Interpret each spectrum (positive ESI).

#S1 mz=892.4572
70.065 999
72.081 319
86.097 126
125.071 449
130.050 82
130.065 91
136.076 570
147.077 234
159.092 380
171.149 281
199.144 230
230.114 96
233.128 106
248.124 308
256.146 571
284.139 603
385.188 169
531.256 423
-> Likely CC(C)C(N)C(=O)NC(C(=O)NC(Cc1ccc(O)cc1)C(=O)N1CCCC1C(=O)NC(Cc1c[nH]c2ccccc12)C(=O)NC(C(=O)NC(CCC(N)=O)C(=O)O)C(C)O)C(C)C or a close isomer (C44H61N9O11, [M+H]+). Likely class: Polypeptides. Estimated probability 0.77. tR 191 s.
Possible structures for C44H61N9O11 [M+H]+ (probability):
CC(C)C(N)C(=O)NC(C(=O)NC(Cc1ccc(O)cc1)C(=O)N1CCCC1C(=O)NC(Cc1c[nH]c2ccccc12)C(=O)NC(C(=O)NC(CCC(N)=O)C(=O)O)C(C)O)C(C)C 77%
something else 23%
Assigned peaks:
284.139 C16H18N3O2+
256.146 C15H18N3O+
248.124 C9H18N3O5+
233.128 C13H17N2O2+
199.144 C10H19N2O2+
171.149 C9H19N2O+
159.092 C10H11N2+
147.077 C5H11N2O3+
136.076 C8H10NO+
130.065 C9H8N+
130.050 C5H8NO3+
125.071 C6H9N2O+
86.097 C5H12N+
72.081 C4H10N+
70.065 C4H8N+

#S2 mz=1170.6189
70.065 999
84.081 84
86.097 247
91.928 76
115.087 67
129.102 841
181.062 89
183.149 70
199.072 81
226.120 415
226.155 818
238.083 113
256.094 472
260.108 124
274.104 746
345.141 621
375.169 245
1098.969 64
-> Small ions: 115.087 C5H11N2O+, 86.097 C5H12N+, 84.081 C5H10N+, 70.065 C4H8N+. Possible markers: 86.097 (leucine or isoleucine immonium), 70.065 (proline immonium). No confident formula. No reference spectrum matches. tR 191 s.

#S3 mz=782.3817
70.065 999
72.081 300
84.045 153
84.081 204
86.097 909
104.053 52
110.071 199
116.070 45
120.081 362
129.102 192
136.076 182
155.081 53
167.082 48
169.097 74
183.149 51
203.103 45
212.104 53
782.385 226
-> Ion formula probably C35H53N9NaO10+. This ion alone may not settle the call. Estimated probability 0.72. tR 193 s.
Assigned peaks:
782.385 C35H53N9NaO10+ precursor
203.103 C8H15N2O4+
183.149 C10H19N2O+
169.097 C8H13N2O2+
167.082 C8H11N2O2+
155.081 C7H11N2O2+
136.076 C8H10NO+
120.081 C8H10N+
116.070 C5H10NO2+
110.071 C5H8N3+
86.097 C5H12N+
84.081 C5H10N+
84.045 C4H6NO+
72.081 C4H10N+
70.065 C4H8N+

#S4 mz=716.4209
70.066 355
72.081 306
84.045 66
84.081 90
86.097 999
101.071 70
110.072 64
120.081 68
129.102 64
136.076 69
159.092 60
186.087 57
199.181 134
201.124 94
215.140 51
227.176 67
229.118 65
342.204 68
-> Small ions: 159.092 C10H11N2+, 136.076 C8H10NO+, 120.081 C8H10N+, 101.071 C4H9N2O+, 86.097 C5H12N+, 84.081 C5H10N+, 84.045 C4H6NO+, 72.081 C4H10N+, 70.066 C4H8N+. Possible markers: 86.097 (leucine or isoleucine immonium), 70.066 (proline immonium). No confident formula. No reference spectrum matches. tR 192 s.

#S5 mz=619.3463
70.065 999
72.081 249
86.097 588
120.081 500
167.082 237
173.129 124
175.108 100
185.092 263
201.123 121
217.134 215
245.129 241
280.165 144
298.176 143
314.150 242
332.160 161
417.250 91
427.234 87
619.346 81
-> Ion C30H47N6O8+, likely [M+H]+ of C30H46N6O8; structure open. Estimated probability 0.75. tR 190 s.
Possible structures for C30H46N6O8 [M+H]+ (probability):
CC(C)CC(NC(=O)C(CO)NC(=O)C1CCCN1C(=O)C(N)Cc1ccccc1)C(=O)NC(C(=O)NCC(=O)O)C(C)C (in silico) 10%
CCC(C)C(NC(=O)C(CO)NC(=O)C1CCCN1C(=O)C(N)Cc1ccccc1)C(=O)NC(C(=O)NCC(=O)O)C(C)C (in silico) 3%
something else 87%
Assigned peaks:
619.346 C30H47N6O8+ precursor
332.160 C17H22N3O4+
314.150 C17H20N3O3+
298.176 C14H24N3O4+
280.165 C14H22N3O3+
245.129 C14H17N2O2+
217.134 C13H17N2O+
201.123 C9H17N2O3+
185.092 C8H13N2O3+
175.108 C7H15N2O3+
173.129 C8H17N2O2+
167.082 C8H11N2O2+
120.081 C8H10N+
86.097 C5H12N+
72.081 C4H10N+
70.065 C4H8N+

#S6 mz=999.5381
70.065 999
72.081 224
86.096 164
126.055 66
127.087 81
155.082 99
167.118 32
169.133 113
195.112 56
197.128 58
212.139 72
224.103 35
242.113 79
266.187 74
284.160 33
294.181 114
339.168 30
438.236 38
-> Small ions: 155.082 C7H11N2O2+, 127.087 C6H11N2O+, 126.055 C6H8NO2+, 86.096 C5H12N+, 72.081 C4H10N+, 70.065 C4H8N+. Possible markers: 86.096 (leucine or isoleucine immonium), 70.065 (proline immonium). No confident formula. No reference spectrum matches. tR 190 s.

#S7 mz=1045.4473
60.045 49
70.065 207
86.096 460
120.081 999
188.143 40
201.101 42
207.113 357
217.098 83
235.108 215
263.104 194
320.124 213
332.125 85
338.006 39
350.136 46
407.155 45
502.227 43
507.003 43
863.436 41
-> Ion formula probably C46H65N10O18+. Estimated probability 0.63. tR 191 s.
Assigned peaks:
320.124 C15H18N3O5+
235.108 C12H15N2O3+
217.098 C12H13N2O2+
207.113 C11H15N2O2+
120.081 C8H10N+
86.096 C5H12N+
70.065 C4H8N+
60.045 C2H6NO+

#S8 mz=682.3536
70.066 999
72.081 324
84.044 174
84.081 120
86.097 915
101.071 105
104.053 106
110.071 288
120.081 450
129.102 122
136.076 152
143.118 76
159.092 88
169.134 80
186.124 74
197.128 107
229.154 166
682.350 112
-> Ion C32H49N7NaO8+, likely [M+Na]+ of C32H49N7O8; structure open. This ion alone may not settle the call. Estimated probability 0.80. tR 195 s.
Assigned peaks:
682.350 C32H49N7NaO8+ precursor
197.128 C10H17N2O2+
186.124 C8H16N3O2+
169.134 C9H17N2O+
159.092 C10H11N2+
143.118 C7H15N2O+
136.076 C8H10NO+
120.081 C8H10N+
110.071 C5H8N3+
101.071 C4H9N2O+
86.097 C5H12N+
84.081 C5H10N+
84.044 C4H6NO+
72.081 C4H10N+
70.066 C4H8N+

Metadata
Species: Mus musculus
MS platform: Q Exactive
Extract: methanol-water (1:1)
Method: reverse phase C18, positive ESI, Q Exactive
Material: jejunum
Project: ABX 3D Mouse Plates 1-16
